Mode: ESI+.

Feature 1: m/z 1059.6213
ions = [(494.294, 999, "C27H44NO5S+"), (495.297, 295), (512.304, 221, "C27H46NO6S+"), (530.314, 104), (496.295, 84, "C23H46NO8S+"), (513.308, 65), (531.319, 35), (156.033, 35), (339.268, 22)]
Which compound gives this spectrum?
Ion formula probably C54H95N2O14S2+. Likely class: Steroids and steroid derivatives. tR 315 s.
Ranked candidates for C27H47NO7S [2M+H]+: CC(CCC(=O)NC(CO)CS(=O)(=O)O)C1CCC2C3CCC4CC(O)CCC4(C)C3CC(O)C12C (11%) | CC(CCC(=O)NC(CO)CS(=O)(=O)O)C1CCC2C3C(O)CC4CC(O)CCC4(C)C3CCC12C (in silico) (10%) | CC(CCC(=O)N(C)CCS(=O)(=O)O)C1CCC2C3C(O)C(O)C4CC(O)CCC4(C)C3CCC12C (6%) | CC(CCC(=O)NCC(O)CS(=O)(=O)O)C1CCC2C3C(O)CC4CC(O)CCC4(C)C3CCC12C (in silico) (4%) | other (69%)

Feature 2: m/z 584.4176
ions = [(566.405, 999, "C32H56NO7+ (loss of H2O)"), (584.416, 506, "precursor"), (567.409, 377), (568.408, 76), (331.265, 47), (303.268, 36), (236.149, 26), (144.103, 21)]
What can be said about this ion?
Ion C32H58NO8+, likely [M+H]+ of C32H57NO8; structure open. tR 319 s.

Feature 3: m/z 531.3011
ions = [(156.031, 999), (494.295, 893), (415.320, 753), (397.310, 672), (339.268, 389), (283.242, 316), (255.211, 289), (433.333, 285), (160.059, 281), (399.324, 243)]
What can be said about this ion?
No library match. No formula scored well. tR 321 s.

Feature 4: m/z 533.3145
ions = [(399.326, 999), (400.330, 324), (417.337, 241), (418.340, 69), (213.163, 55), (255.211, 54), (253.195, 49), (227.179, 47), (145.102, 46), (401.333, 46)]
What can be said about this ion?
Composition C27H49O8S+; not identified further. tR 329 s.

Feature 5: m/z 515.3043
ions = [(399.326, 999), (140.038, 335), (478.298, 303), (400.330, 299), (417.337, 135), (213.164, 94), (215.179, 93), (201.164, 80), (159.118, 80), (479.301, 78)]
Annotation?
Ion formula probably C27H47O7S+. tR 329 s.

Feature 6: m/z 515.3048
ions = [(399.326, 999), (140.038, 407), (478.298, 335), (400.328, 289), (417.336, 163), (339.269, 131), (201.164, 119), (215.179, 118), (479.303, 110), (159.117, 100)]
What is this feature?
Ion formula probably C27H47O7S+. tR 330 s.

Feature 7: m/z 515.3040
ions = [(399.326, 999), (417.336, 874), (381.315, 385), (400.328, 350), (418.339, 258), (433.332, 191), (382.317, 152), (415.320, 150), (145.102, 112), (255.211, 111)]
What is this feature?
Ion C27H47O7S+, likely [M+H]+ of C27H46O7S; structure open. tR 338 s.

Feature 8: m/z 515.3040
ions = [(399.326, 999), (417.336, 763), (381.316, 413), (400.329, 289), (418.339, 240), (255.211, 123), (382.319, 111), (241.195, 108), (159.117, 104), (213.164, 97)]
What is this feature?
Composition C27H47O7S+; not identified further. tR 340 s.

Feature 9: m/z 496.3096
ions = [(156.033, 999, "C3H10NO4S+"), (138.022, 223, "C3H8NO3S+"), (496.308, 124, "precursor"), (341.283, 100), (399.325, 65, "C27H43O2+ (loss of H3NO3S)"), (323.273, 62), (157.036, 50), (342.285, 46), (158.029, 42), (135.117, 42, "C10H15+")]
What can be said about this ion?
Tentatively CC(CCC(=O)NC(CO)CS(=O)(=O)O)C1CCC2C3CCC4CC(O)CCC4(C)C3CCC12C or a related isomer (C27H47NO6S, [M+H-H2O]+). tR 351 s.
Ranked candidates for C27H47NO6S [M+H-H2O]+: CC(CCC(=O)NC(CO)CS(=O)(=O)O)C1CCC2C3CCC4CC(O)CCC4(C)C3CCC12C (40%) | CC(CCC(=O)NCC(O)CS(=O)(=O)O)C1CCC2C3CCC4CC(O)CCC4(C)C3CCC12C (in silico) (6%) | other (54%)

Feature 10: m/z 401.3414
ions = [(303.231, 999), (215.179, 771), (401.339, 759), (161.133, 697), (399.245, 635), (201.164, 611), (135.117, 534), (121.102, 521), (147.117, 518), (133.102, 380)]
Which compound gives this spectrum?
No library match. No formula scored well. Low-mass fragments fit 161.133 C12H17+, 147.117 C11H15+, 135.117 C10H15+, 133.102 C10H13+, 121.102 C9H13+. tR 355 s.

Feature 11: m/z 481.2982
ions = [(401.341, 999, "C27H45O2+ (loss of SO3)"), (215.179, 408, "C16H23+"), (402.344, 335), (201.164, 285, "C15H21+"), (203.179, 222, "C15H23+"), (161.132, 207, "C12H17+"), (189.164, 176, "C14H21+"), (147.117, 159, "C11H15+"), (135.117, 158, "C10H15+"), (149.132, 157, "C11H17+")]
Which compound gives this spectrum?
Ion C27H45O5S+, likely [M+H-2H2O]+ of C27H48O7S; structure open. tR 356 s.

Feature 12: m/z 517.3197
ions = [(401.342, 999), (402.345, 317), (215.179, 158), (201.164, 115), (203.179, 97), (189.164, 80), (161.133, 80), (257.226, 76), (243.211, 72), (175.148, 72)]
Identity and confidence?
Ion C27H49O7S+, likely [M+H]+ of C27H48O7S; structure open. tR 358 s.

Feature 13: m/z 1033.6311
ions = [(401.342, 999, "C27H45O2+"), (481.298, 362, "C27H45O5S+"), (402.345, 290), (482.301, 107), (403.348, 45), (517.319, 45), (499.309, 34), (483.300, 32), (419.352, 21)]
What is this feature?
Ion formula probably C54H97O14S2+. tR 358 s.

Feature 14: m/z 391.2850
ions = [(355.262, 999), (337.252, 688), (159.117, 465, "C12H15+"), (199.148, 348, "C15H19+"), (145.101, 339, "C11H13+"), (147.117, 312, "C11H15+"), (356.267, 264), (319.240, 260), (161.133, 256, "C12H17+"), (213.164, 249, "C16H21+")]
Identity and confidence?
Ion C24H39O4+, likely [M+H]+ of C24H38O4; structure open. tR 359 s.
Ranked candidates: CC(CCC(=O)O)C1CCC2C3CC(=O)C4CC(O)CCC4(C)C3CCC12C as [M+H]+ (16%) | 3beta,7beta-Dihydroxychol-5-en-24-oic Acid, CC(CCC(=O)O)C1CCC2C3C(O)C=C4CC(O)CCC4(C)C3CCC12C as [M+H]+ (6%) | Muricholic acid, CC(CCC(=O)O)C1CCC2C3C(O)C(O)C4CC(O)CCC4(C)C3CCC12C as [M+H-H2O]+ (4%) | 12alpha-hydroxy-3-oxo-5beta-cholan-24-oate, CC(CCC(=O)O)C1CCC2C3CCC4CC(=O)CCC4(C)C3CC(O)C12C as [M+H]+ (4%) | other (70%)

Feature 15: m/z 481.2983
ions = [(401.342, 999, "C27H45O2+ (loss of SO3)"), (215.179, 401, "C16H23+"), (402.345, 330), (201.164, 279, "C15H21+"), (203.179, 207, "C15H23+"), (161.133, 184, "C12H17+"), (189.163, 171, "C14H21+"), (147.117, 170, "C11H15+"), (135.117, 169, "C10H15+"), (175.148, 143, "C13H19+")]
Identity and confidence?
Ion C27H45O5S+, likely [M+H-2H2O]+ of C27H48O7S; structure open. tR 359 s.

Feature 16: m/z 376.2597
ions = [(376.259, 999, "precursor"), (302.187, 368, "C17H24N3O2+ (loss of C4H10O)"), (292.203, 281, "C16H26N3O2+ (loss of C5H8O)"), (209.128, 216, "C11H17N2O2+"), (293.187, 178, "C16H25N2O3+ (loss of C5H9N)"), (275.175, 133), (218.128, 111, "C12H16N3O+"), (303.189, 51), (208.146, 42, "C13H20O2+•"), (358.254, 30)]
Which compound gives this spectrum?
Likely CC(C)(C)C(=O)Nc1cc(NC(=O)C(C)(C)C)cc(NC(=O)C(C)(C)C)c1 (C21H33N3O3, [M+H]+). Likely class: Benzene and substituted derivatives. tR 360 s.
Ranked candidates for C21H33N3O3 [M+H]+: CC(C)(C)C(=O)Nc1cc(NC(=O)C(C)(C)C)cc(NC(=O)C(C)(C)C)c1 (71%) | other (29%)

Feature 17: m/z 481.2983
ions = [(401.341, 999, "C27H45O2+ (loss of SO3)"), (215.179, 364, "C16H23+"), (402.344, 302), (201.164, 254, "C15H21+"), (203.179, 200, "C15H23+"), (161.133, 187, "C12H17+"), (135.117, 163, "C10H15+"), (147.117, 158, "C11H15+"), (189.164, 155, "C14H21+"), (149.133, 142, "C11H17+")]
Best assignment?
Ion C27H45O5S+, likely [M+H-2H2O]+ of C27H48O7S; structure open. Likely class: Steroids and steroid derivatives. tR 361 s.

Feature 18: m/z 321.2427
ions = [(303.231, 999, "C20H31O2+ (loss of H2O)"), (275.237, 977, "C19H31O+ (loss of CH2O2)"), (163.112, 819, "C11H15O+"), (135.117, 693, "C10H15+"), (147.117, 455, "C11H15+"), (151.112, 444, "C10H15O+"), (107.086, 416, "C8H11+"), (149.096, 398, "C10H13O+"), (121.102, 356, "C9H13+"), (133.102, 353, "C10H13+")]
What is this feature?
Tentatively 12,15-Epoxy-13,14-dimethyloctadeca-12,14,16-trienoic acid, CC=Cc1oc(CCCCCCCCCCC(=O)O)c(C)c1C or a related isomer (C20H32O3, [M+H]+). tR 361 s.
Ranked candidates for C20H32O3 [M+H]+: 12,15-Epoxy-13,14-dimethyloctadeca-12,14,16-trienoic acid, CC=Cc1oc(CCCCCCCCCCC(=O)O)c(C)c1C (56%) | 6-Oxocativic acid, CC1=CC(=O)C2C(C)(C)CCCC2(C)C1CCC(C)CC(=O)O (6%) | other (38%)

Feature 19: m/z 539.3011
ions = [(459.344, 999, "C27H48NaO4+ (loss of SO3)"), (441.334, 679, "C27H46NaO3+ (loss of H2O4S)"), (460.347, 296), (442.337, 206), (423.323, 70), (461.350, 49), (443.342, 29), (424.325, 26)]
Best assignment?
Ion C27H48NaO7S+, likely [M+Na]+ of C27H48O7S; structure open. Likely class: Steroids and steroid derivatives. This scan alone may not settle the call. tR 361 s.

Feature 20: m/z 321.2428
ions = [(275.237, 999, "C19H31O+ (loss of CH2O2)"), (163.112, 880, "C11H15O+"), (303.232, 766, "C20H31O2+ (loss of H2O)"), (135.117, 592, "C10H15+"), (107.086, 447, "C8H11+"), (151.112, 427, "C10H15O+"), (149.097, 373, "C10H13O+"), (147.117, 358, "C11H15+"), (121.102, 327, "C9H13+"), (161.132, 291, "C12H17+")]
Annotation?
Tentatively 12,15-Epoxy-13,14-dimethyloctadeca-12,14,16-trienoic acid, CC=Cc1oc(CCCCCCCCCCC(=O)O)c(C)c1C or a related isomer (C20H32O3, [M+H]+). tR 363 s.
Ranked candidates for C20H32O3 [M+H]+: 12,15-Epoxy-13,14-dimethyloctadeca-12,14,16-trienoic acid, CC=Cc1oc(CCCCCCCCCCC(=O)O)c(C)c1C (56%) | 6-Oxocativic acid, CC1=CC(=O)C2C(C)(C)CCCC2(C)C1CCC(C)CC(=O)O (6%) | other (38%)

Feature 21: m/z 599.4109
ions = [(599.411, 999, "precursor"), (507.345, 904), (221.154, 600, "C14H21O2+"), (233.153, 459, "C15H21O2+"), (508.351, 387), (165.091, 380, "C10H13O2+"), (121.102, 252, "C9H13+"), (157.101, 244, "C12H13+"), (209.133, 224, "C16H17+"), (167.106, 219)]
What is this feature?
Composition C40H55O4+; not identified further. Likely class: Prenol lipids. tR 369 s.

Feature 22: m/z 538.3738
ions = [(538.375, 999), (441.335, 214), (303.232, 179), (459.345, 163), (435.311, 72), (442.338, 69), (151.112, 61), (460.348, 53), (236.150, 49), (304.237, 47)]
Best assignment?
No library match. No formula scored well. Low-mass fragments fit 151.112 C10H15O+. tR 375 s.

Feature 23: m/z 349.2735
ions = [(303.268, 999), (331.264, 861, "C22H35O2+ (loss of H2O)"), (135.116, 382, "C10H15+"), (163.112, 369, "C11H15O+"), (151.112, 360, "C10H15O+"), (304.273, 238), (121.100, 221), (133.102, 217, "C10H13+"), (109.102, 203, "C8H13+"), (137.096, 175, "C9H13O+")]
What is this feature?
Composition C22H37O3+; not identified further. tR 387 s.
Ranked candidates for C22H36O3 [M+H]+: CC=Cc1oc(CCCCCCCCCCCCC(=O)O)c(C)c1C (in silico) (6%) | CCCC=Cc1oc(CCCCCCCCCCC(=O)O)c(C)c1C (6%) | other (88%)

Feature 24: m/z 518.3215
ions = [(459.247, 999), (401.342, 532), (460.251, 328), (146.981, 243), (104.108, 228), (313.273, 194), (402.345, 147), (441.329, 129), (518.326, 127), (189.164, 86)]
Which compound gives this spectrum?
Composition C24H50NNaO7P+; not identified further. tR 389 s.

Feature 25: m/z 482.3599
ions = [(104.108, 999, "C5H14NO+"), (184.073, 923, "C5H15NO4P+"), (482.361, 434, "precursor"), (125.000, 348, "C2H6O4P+"), (421.212, 175), (86.098, 160), (93.072, 76), (147.116, 64, "C11H15+"), (185.073, 61), (401.355, 56)]
Best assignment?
Likely the lipid LPC O-16:0 (C24H52NO6P, [M+H]+). tR 397 s.

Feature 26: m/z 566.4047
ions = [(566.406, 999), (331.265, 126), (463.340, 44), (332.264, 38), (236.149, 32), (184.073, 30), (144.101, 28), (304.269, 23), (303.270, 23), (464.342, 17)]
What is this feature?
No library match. No formula scored well. tR 397 s.

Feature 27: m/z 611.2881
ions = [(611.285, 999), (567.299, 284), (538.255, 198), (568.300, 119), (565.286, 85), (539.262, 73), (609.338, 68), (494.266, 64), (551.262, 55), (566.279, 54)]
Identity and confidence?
Composition C35H39N4O6+; not identified further. This scan alone may not settle the call. tR 412 s.

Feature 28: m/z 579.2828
ions = [(353.267, 999, "C19H38NaO4+"), (354.270, 263), (301.141, 242), (341.052, 142, "C9H18NaO10S+"), (249.005, 135, "C6H10NaO7S+"), (230.994, 120, "C6H8NaO6S+"), (579.283, 113, "precursor"), (313.274, 74, "C19H37O3+"), (355.277, 39), (302.144, 33)]
Best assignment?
Tentatively the lipid SQMG 16:0 (C25H48O11S, [M+Na]+). This scan alone may not settle the call. tR 422 s.

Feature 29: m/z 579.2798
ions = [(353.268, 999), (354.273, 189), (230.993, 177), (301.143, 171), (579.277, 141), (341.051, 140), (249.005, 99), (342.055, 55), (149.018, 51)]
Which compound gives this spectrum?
Composition C25H48NaO11S+; not identified further. tR 423 s.

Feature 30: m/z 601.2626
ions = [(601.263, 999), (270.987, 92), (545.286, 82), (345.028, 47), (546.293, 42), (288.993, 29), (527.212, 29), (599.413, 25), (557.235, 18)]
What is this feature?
Ion formula probably C30H42NaO11+. This scan alone may not settle the call. tR 423 s.

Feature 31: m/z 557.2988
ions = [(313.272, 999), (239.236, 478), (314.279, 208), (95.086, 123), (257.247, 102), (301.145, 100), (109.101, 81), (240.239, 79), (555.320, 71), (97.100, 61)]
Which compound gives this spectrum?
Composition C25H49O11S+; not identified further. Another ion of the same compound would help confirm this. tR 424 s.

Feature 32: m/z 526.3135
ions = [(341.306, 999, "C21H41O3+"), (184.073, 754, "C5H15NO4P+"), (342.309, 203), (104.107, 196, "C5H14NO+"), (524.371, 132), (343.312, 41), (354.301, 39), (185.078, 37), (86.097, 34), (506.363, 31)]
What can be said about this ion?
Tentatively the lipid LPS 18:0 (C24H48NO9P, [M+H]+). tR 425 s.

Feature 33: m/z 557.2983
ions = [(313.274, 999, "C19H37O3+"), (239.237, 550, "C16H31O+"), (314.277, 222), (257.248, 165, "C16H33O2+"), (95.086, 145, "C7H11+"), (109.102, 122, "C8H13+"), (240.241, 98), (85.102, 79, "C6H13+"), (123.117, 77, "C9H15+"), (190.999, 65)]
What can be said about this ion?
Tentatively the lipid SQMG 16:0 (C25H48O11S, [M+H]+). tR 425 s.

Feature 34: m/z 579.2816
ions = [(353.266, 999, "C19H38NaO4+"), (354.270, 204), (579.282, 158, "precursor"), (249.003, 98), (230.994, 69, "C6H8NaO6S+"), (341.053, 63, "C11H17O10S+"), (395.277, 41, "C21H40NaO5+"), (355.273, 33), (149.020, 30), (481.315, 21)]
Which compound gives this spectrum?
Likely the lipid SQMG 16:0 (C25H48O11S, [M+Na]+). tR 426 s.

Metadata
Organism: Kyphosus hawaiiensis
Mass spectrometer: maXis
Preparation in this study: Gut section extracts analysed by untargeted LC-MS/MS on a maXis qTOF instrument; extraction blanks included.
Material: gut (foregut or midgut)
Setting: farmed
Treatment: Sargassum diet
Study: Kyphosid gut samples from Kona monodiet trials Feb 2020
Keywords: fish, seaweed, digestion, metabolomics
